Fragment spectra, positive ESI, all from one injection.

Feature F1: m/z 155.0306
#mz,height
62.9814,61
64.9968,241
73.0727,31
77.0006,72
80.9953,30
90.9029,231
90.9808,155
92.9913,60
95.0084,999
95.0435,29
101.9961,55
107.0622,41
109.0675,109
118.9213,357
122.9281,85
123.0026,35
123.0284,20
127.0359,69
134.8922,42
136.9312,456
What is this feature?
Likely inorganic or metal-containing ion. A better scan would help confirm this. Observed at 4.5 min.

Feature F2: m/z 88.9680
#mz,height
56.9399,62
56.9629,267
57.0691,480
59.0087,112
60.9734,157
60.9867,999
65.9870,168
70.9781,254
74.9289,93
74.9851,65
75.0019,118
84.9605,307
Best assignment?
Likely inorganic or metal-containing ion. Observed at 4.5 min.

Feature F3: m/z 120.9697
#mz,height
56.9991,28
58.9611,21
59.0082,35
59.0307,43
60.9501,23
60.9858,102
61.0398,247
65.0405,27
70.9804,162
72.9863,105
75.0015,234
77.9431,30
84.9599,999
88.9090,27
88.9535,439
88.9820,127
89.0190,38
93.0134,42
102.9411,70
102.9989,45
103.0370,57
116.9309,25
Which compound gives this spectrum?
Likely inorganic or metal-containing ion. Observed at 4.4 min.

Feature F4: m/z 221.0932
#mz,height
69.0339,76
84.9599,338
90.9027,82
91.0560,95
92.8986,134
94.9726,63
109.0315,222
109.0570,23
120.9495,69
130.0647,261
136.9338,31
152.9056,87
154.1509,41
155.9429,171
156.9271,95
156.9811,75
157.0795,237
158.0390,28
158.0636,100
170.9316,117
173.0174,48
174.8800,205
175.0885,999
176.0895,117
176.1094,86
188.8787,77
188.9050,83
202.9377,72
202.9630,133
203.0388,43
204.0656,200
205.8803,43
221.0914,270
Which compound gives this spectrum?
C11H13N2O3+; most likely C11H12N2O3 as [M+H]+. No structure assigned. Observed at 4.4 min.

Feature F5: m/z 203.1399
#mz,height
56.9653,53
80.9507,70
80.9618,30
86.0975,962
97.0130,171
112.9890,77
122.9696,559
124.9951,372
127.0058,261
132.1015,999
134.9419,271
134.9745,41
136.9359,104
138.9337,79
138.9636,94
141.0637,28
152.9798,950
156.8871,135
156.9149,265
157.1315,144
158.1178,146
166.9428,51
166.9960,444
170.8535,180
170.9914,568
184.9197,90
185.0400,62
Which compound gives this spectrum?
C9H19N2O3+; most likely C9H18N2O3 as [M+H]+. No structure assigned. Much of the strong signal is not assigned to this ion. Observed at 4.5 min.

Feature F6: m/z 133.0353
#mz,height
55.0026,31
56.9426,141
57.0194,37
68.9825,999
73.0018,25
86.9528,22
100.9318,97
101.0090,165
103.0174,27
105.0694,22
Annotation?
Probably not a sample metabolite as such: magnesium adduct ion, MgC3H9O4+. Observed at 4.5 min.

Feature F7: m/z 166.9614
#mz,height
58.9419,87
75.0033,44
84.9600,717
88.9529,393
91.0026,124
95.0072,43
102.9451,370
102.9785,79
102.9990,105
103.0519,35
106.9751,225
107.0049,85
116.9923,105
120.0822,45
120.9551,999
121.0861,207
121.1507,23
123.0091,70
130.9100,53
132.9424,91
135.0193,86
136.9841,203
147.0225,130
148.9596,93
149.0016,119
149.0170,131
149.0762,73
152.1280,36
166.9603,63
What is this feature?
Precursor loses CH2O2 to 120.9551, CH2O2 + H2O to 102.9451. Observed at 4.6 min.

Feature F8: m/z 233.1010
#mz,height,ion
61.0364,26,
85.0279,153,C4H5O2+
86.0292,39,
102.9535,57,
136.9310,130,
139.8939,20,
142.9775,80,
150.9445,115,
152.9882,87,
155.0212,69,
164.9644,53,
169.0491,168,
183.0124,40,
188.1106,28,
196.8581,130,
201.0777,24,
215.0901,999,C8H16NaO5+
233.0997,374,C8H18NaO6+ precursor
What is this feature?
Best ion formula, uncertain: C8H18NaO6+. Observed at 4.5 min.

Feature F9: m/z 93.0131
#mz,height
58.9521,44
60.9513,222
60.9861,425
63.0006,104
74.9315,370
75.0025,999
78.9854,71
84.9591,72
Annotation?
Precursor loses H2O to 75.0025, CH4O to 60.9861. Observed at 4.6 min.

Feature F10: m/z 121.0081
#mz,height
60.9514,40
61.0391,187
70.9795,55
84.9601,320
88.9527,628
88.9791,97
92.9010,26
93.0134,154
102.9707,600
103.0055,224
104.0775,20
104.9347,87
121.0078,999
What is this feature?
Likely inorganic or metal-containing ion. Observed at 4.4 min.

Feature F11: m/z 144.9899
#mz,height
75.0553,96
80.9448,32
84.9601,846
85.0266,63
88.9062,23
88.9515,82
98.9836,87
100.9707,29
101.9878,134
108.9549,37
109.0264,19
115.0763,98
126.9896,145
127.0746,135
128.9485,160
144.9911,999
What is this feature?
Likely inorganic or metal-containing ion. A better scan would help confirm this. Observed at 4.5 min.

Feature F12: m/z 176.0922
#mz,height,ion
55.0539,109,C4H7+
56.0489,80,C3H6N+
62.0630,45,
72.0799,80,
74.0589,187,
81.0320,390,
82.0631,53,
84.9607,462,
85.9451,134,
94.0658,20,
99.0453,332,C5H7O2+
100.9897,249,
103.0396,566,C4H7O3+
103.0700,32,
106.0629,330,
112.0786,293,
116.0592,103,
123.0674,519,C7H9NO+•
123.8817,46,
125.9060,45,
129.9900,43,
132.9025,95,
134.9417,80,
140.0704,999,C7H10NO2+
143.0723,34,
146.0236,232,
158.0808,101,C7H12NO3+
158.9489,166,
166.8935,137,
Best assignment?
Best ion formula, uncertain: C7H14NO4+. Observed at 4.5 min.

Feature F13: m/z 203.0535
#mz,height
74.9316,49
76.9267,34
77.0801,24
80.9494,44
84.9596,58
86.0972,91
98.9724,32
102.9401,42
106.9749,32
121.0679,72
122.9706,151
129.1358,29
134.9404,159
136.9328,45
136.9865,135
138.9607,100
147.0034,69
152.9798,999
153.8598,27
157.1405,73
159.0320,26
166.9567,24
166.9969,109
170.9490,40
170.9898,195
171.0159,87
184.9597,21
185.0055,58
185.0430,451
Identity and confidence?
Best ion formula, uncertain: C6H12NaO6+. The call may need more than this one scan. Much of the strong signal is not assigned to this ion. Observed at 4.5 min.

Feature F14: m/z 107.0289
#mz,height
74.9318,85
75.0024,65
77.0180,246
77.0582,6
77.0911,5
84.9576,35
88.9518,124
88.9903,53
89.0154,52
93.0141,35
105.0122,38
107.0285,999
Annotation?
Precursor loses CH2O to 77.0180, CH4O to 75.0024. Observed at 4.5 min.

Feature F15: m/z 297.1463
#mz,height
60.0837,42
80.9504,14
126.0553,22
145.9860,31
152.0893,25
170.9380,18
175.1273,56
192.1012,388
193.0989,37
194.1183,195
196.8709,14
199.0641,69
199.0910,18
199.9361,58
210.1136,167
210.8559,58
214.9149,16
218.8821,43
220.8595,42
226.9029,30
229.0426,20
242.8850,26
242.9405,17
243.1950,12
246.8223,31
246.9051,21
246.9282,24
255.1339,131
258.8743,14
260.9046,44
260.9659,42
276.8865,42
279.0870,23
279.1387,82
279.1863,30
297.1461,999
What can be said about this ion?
Best ion formula, uncertain: C14H21N2O5+. A better scan would help confirm this. Observed at 4.5 min.

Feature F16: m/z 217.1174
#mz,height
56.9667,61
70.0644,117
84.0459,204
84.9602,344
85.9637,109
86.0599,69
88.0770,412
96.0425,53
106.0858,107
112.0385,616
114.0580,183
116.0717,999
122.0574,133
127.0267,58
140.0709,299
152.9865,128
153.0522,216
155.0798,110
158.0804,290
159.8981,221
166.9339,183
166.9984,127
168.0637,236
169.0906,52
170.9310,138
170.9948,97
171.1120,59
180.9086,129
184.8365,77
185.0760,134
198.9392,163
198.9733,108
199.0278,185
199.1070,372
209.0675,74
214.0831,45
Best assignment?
Precursor loses H2O to 199.1070. Observed at 4.5 min.

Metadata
Source: Mus musculus
MS platform: 6545 Q-TOF LC/MS
Material: bronchoalveolar lavage fluid
Latitude and longitude as deposited: 40.00 N, 83.02 W
Health: ARDS model
Extract: chloroform-methanol-water (1:3:1)
Treatment: sham (no EV treatment)
Project: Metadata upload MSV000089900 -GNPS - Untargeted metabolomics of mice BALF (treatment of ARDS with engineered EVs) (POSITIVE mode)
